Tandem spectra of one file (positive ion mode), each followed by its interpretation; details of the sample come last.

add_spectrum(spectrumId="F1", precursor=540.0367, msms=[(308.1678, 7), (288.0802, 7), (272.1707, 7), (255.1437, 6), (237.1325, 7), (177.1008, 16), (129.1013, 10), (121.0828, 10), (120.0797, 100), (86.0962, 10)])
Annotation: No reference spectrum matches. Formula: undetermined. Small ions: 86.0962 C5H12N+. Retention 4.3 min.

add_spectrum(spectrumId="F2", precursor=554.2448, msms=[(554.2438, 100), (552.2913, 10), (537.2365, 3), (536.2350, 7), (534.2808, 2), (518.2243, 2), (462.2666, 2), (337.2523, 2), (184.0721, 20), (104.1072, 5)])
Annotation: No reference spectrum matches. Formula: undetermined. Precursor loses H2O to 536.2350, 2 H2O to 518.2243. Small ions: 104.1072 C5H14NO+. Often a marker: 104.1072 (choline); isomers are possible. Retention 4.9 min.

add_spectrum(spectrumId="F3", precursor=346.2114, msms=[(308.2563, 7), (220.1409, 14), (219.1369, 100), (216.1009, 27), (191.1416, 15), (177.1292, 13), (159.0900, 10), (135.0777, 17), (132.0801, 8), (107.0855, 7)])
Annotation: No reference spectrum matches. Candidate ion formulas, none certain: C19H28N3O3+, score 0.36. Small ions: 132.0801 C9H10N+, 107.0855 C8H11+. Retention 4.8 min.

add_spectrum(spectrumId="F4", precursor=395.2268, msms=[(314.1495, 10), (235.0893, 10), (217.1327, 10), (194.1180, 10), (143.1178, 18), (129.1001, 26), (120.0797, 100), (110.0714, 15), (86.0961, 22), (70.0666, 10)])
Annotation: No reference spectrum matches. Formula: undetermined. Small ions: 143.1178 C7H15N2O+, 86.0961 C5H12N+. Often a marker: 86.0961 (leucine or isoleucine immonium); isomers are possible. Retention 4.4 min.

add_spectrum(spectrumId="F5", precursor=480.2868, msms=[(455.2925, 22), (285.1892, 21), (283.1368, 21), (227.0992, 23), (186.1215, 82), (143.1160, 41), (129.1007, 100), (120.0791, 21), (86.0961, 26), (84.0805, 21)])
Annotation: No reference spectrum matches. Formula: undetermined. Small ions: 86.0961 C5H12N+, 84.0805 C5H10N+. Often a marker: 86.0961 (leucine or isoleucine immonium), 84.0805 (lysine or pipecolate immonium); isomers are possible. Retention 4.1 min.

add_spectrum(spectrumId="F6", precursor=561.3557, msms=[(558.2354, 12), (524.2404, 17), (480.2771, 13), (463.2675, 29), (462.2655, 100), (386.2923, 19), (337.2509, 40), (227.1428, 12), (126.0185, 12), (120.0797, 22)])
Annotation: Ion C28H53N2O7S+, likely [M+NH4]+ of C28H49NO7S; structure open. Retention 4.9 min.
Annotated peaks: 126.0185 C5H4NO3+; 227.1428 C16H19O+; 337.2509 C16H37N2O3S+; 462.2655 C26H40NO4S+ (loss of C2H13NO3); 480.2771 C26H42NO5S+ (loss of C2H11NO2)

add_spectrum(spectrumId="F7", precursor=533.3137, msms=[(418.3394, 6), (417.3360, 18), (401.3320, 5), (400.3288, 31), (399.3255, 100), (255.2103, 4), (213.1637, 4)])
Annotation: Composition C27H49O8S+; not identified further. Retention 5.4 min.

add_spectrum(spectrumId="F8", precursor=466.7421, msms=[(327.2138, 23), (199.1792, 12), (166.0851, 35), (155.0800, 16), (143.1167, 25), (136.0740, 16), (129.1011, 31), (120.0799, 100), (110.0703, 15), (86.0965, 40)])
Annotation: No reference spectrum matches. Formula: undetermined. Small ions: 110.0703 C5H8N3+, 86.0965 C5H12N+. Often a marker: 110.0703 (histidine immonium), 86.0965 (leucine or isoleucine immonium); isomers are possible. Retention 4.3 min.

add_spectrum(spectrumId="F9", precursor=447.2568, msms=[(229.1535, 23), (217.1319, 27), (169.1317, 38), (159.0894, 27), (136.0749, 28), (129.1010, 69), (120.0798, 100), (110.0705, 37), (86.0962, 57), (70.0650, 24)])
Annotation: Tentative composition C23H35N4O5+. This scan alone may not settle the call. Retention 4.0 min.
Annotated peaks: 70.0650 C4H8N+; 86.0962 C5H12N+; 110.0705 C5H8N3+; 136.0749 C8H10NO+; 217.1319 C13H17N2O+; 229.1535 C11H21N2O3+

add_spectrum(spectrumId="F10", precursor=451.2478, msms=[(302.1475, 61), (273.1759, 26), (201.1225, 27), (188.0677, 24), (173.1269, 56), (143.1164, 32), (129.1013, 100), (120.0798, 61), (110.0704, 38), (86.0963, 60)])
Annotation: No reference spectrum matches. Formula: undetermined. Small ions: 110.0704 C5H8N3+, 86.0963 C5H12N+. Often a marker: 110.0704 (histidine immonium), 86.0963 (leucine or isoleucine immonium); isomers are possible. Retention 4.2 min.

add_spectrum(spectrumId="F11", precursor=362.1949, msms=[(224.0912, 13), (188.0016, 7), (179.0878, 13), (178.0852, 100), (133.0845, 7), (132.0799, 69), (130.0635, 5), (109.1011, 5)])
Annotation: Ion C20H28NO5+, likely [M+H]+ of C20H27NO5; structure open. Retention 4.7 min.
Annotated peaks: 109.1011 C8H13+; 132.0799 C9H10N+; 178.0852 C10H12NO2+; 224.0912 C11H14NO4+

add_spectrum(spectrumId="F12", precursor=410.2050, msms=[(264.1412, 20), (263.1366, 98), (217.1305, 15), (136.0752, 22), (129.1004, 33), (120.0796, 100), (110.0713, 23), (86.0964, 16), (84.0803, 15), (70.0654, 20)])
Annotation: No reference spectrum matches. Formula: undetermined. Small ions: 86.0964 C5H12N+, 84.0803 C5H10N+, 70.0654 C4H8N+. Often a marker: 86.0964 (leucine or isoleucine immonium), 70.0654 (proline immonium); isomers are possible. Retention 4.2 min.

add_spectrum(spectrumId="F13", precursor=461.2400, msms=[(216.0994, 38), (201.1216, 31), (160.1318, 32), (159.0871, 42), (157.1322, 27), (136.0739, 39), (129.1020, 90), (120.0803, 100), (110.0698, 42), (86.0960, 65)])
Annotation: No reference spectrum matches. Formula: undetermined. Small ions: 86.0960 C5H12N+. Often a marker: 86.0960 (leucine or isoleucine immonium); isomers are possible. Retention 4.4 min.

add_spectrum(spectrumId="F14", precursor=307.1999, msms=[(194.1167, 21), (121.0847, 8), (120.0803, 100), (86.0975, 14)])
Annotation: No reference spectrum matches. Candidate ion formulas, none certain: C17H27N2O3+, score 0.18. Retention 4.5 min.

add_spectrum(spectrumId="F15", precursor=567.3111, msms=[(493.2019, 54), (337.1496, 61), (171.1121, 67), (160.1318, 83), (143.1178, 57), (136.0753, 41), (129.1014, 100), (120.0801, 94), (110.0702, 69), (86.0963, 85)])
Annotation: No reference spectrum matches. Formula: undetermined. Small ions: 143.1178 C7H15N2O+, 136.0753 C8H10NO+, 110.0702 C5H8N3+, 86.0963 C5H12N+. Often a marker: 136.0753 (tyrosine immonium), 110.0702 (histidine immonium), 86.0963 (leucine or isoleucine immonium); isomers are possible. Retention 4.7 min.

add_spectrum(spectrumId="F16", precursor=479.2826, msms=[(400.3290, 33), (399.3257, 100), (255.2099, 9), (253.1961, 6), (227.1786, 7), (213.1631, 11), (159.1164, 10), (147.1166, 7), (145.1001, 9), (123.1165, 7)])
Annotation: Ion C27H43O5S+, likely [M+H-2H2O]+ of C27H46O7S; structure open. Retention 5.4 min.
Annotated peaks: 123.1165 C9H15+; 145.1001 C11H13+; 147.1166 C11H15+; 159.1164 C12H15+; 213.1631 C16H21+; 227.1786 C17H23+; 255.2099 C19H27+; 399.3257 C27H43O2+ (loss of SO3)

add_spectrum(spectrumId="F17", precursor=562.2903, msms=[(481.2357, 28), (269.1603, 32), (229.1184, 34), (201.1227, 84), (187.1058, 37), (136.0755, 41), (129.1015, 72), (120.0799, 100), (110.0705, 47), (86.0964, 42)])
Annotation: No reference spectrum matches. Formula: undetermined. Small ions: 136.0755 C8H10NO+, 110.0705 C5H8N3+, 86.0964 C5H12N+. Often a marker: 136.0755 (tyrosine immonium), 110.0705 (histidine immonium), 86.0964 (leucine or isoleucine immonium); isomers are possible. Retention 4.5 min.

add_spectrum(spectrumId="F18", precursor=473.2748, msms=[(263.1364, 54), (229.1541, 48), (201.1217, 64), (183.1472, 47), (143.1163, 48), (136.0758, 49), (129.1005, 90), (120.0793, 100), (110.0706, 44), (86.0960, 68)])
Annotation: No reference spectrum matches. Formula: undetermined. Small ions: 136.0758 C8H10NO+, 110.0706 C5H8N3+, 86.0960 C5H12N+. Often a marker: 136.0758 (tyrosine immonium), 110.0706 (histidine immonium), 86.0960 (leucine or isoleucine immonium); isomers are possible. Retention 4.2 min.

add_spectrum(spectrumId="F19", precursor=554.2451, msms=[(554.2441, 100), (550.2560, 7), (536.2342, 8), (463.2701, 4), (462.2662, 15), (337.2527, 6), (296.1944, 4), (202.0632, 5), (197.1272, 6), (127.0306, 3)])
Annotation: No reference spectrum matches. Formula: undetermined. Precursor loses H2O to 536.2342. Retention 4.9 min.

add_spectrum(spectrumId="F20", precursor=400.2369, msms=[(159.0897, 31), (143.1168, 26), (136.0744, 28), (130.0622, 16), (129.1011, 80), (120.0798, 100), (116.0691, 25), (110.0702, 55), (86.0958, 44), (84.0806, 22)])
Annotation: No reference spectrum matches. Formula: undetermined. Small ions: 110.0702 C5H8N3+, 86.0958 C5H12N+, 84.0806 C5H10N+. Often a marker: 110.0702 (histidine immonium), 86.0958 (leucine or isoleucine immonium), 84.0806 (lysine or pipecolate immonium); isomers are possible. Retention 4.2 min.

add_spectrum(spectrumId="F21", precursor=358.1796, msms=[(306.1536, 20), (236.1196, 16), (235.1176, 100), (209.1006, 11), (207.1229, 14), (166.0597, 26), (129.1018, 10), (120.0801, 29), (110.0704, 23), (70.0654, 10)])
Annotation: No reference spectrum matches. Formula: undetermined. Small ions: 110.0704 C5H8N3+, 70.0654 C4H8N+. Often a marker: 110.0704 (histidine immonium); isomers are possible. Retention 4.3 min.

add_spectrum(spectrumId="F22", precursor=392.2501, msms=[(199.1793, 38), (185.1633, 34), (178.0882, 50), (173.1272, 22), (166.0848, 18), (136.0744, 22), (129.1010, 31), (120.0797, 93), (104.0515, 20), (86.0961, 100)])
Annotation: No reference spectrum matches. Formula: undetermined. Small ions: 86.0961 C5H12N+. Often a marker: 86.0961 (leucine or isoleucine immonium); isomers are possible. Retention 4.3 min.

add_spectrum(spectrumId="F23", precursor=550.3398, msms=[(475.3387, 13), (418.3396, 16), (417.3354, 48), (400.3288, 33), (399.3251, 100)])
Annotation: Composition C27H52NO8S+; not identified further. This ion alone may not settle the call. Retention 5.4 min.

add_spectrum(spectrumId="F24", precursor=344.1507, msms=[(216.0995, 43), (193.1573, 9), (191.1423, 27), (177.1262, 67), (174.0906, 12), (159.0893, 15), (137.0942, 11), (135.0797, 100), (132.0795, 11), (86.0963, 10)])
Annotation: [M+H]+ of C19H21NO5; a weak lead is n-feruloyl-3-methoxytyramine, COc1cc(C=CC(=O)NCCc2ccc(O)c(OC)c2)ccc1O or something close to it. This scan alone may not settle the call. Retention 4.5 min.
Candidates for C19H21NO5 [M+H]+, with the chance of each: n-feruloyl-3-methoxytyramine, COc1cc(C=CC(=O)NCCc2ccc(O)c(OC)c2)ccc1O 46%; N-trans-Sinapoyltyramine, COc1cc(C=CC(=O)NCCc2ccc(O)cc2)cc(OC)c1O 3%; something else 51%
Annotated peaks: 86.0963 C5H12N+; 132.0795 C9H10N+; 135.0797 C9H11O+; 174.0906 C11H12NO+; 177.1262 C12H17O+; 191.1423 C13H19O+

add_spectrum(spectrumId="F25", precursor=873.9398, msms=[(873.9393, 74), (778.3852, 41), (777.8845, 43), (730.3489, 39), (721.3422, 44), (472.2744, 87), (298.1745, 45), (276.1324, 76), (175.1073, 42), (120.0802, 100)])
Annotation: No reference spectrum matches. Formula: undetermined. Retention 4.5 min.

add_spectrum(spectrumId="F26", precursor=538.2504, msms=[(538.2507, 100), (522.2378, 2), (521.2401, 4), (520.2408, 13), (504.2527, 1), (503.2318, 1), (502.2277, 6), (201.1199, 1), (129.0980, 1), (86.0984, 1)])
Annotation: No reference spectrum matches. Formula: undetermined. Precursor loses H2O to 520.2408, 2 H2O to 502.2277. Retention 5.2 min.

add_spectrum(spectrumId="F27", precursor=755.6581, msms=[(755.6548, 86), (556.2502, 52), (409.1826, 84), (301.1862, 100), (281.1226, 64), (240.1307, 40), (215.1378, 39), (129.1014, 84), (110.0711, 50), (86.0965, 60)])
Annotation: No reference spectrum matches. Formula: undetermined. Small ions: 86.0965 C5H12N+. Often a marker: 86.0965 (leucine or isoleucine immonium); isomers are possible. Retention 4.6 min.

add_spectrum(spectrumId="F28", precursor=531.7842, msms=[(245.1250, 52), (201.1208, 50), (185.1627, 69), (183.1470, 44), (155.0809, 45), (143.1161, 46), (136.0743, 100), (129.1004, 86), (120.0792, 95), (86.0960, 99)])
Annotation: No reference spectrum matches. Formula: undetermined. Small ions: 86.0960 C5H12N+. Often a marker: 86.0960 (leucine or isoleucine immonium); isomers are possible. Retention 4.1 min.

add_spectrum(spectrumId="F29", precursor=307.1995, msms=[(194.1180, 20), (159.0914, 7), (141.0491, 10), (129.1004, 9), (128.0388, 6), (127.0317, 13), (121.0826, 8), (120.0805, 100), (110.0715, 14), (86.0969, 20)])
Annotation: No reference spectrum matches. Candidate ion formulas, none certain: C17H27N2O3+, score 0.12. Small ions: 159.0914 C10H11N2+, 86.0969 C5H12N+. Often a marker: 86.0969 (leucine or isoleucine immonium); isomers are possible. Retention 4.4 min.

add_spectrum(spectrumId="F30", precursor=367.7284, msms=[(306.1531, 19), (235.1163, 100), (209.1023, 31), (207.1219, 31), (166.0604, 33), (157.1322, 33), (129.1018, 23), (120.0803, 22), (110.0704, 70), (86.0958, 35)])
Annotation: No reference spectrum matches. Formula: undetermined. Small ions: 110.0704 C5H8N3+, 86.0958 C5H12N+. Often a marker: 110.0704 (histidine immonium), 86.0958 (leucine or isoleucine immonium); isomers are possible. Retention 4.2 min.

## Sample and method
Source given for the study: food metagenome
Acquired on: maXis
Extract: ethanol
Material: food and beverage
Method: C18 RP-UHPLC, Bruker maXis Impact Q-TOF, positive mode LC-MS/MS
Title: Global Foodomics dataset 3500
